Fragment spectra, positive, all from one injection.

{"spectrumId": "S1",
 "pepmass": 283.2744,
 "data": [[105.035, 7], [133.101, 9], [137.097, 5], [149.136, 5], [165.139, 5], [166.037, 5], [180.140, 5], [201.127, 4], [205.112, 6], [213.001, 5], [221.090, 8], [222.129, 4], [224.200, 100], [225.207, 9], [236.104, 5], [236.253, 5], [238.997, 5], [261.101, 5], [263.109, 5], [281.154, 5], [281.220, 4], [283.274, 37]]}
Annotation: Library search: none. Ranked ion formulas (unconfirmed): C17H35N2O+, score 0.24. Precursor loses C3H9N to 224.200. Observed at 201 s.

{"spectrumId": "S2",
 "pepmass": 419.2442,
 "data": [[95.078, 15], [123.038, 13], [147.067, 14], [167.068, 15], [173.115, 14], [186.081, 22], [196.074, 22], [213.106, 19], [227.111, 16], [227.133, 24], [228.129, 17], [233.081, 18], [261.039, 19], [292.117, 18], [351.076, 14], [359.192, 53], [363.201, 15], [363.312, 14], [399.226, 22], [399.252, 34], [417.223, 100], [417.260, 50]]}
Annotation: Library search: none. Formula: undetermined. Observed at 223 s.

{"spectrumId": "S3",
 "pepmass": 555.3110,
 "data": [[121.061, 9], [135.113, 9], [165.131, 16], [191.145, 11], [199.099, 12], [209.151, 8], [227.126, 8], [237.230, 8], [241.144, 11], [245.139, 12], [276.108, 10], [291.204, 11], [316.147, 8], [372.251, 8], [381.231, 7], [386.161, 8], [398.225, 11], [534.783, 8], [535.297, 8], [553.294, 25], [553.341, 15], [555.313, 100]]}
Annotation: Tentative composition C27H48NaO10+. This ion alone may not settle the call. Observed at 226 s.

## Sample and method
Source: Homo sapiens
MS platform: maXis
Run details: clinical group: healthy; material: skin
Project: DrugMetabolism
Tags: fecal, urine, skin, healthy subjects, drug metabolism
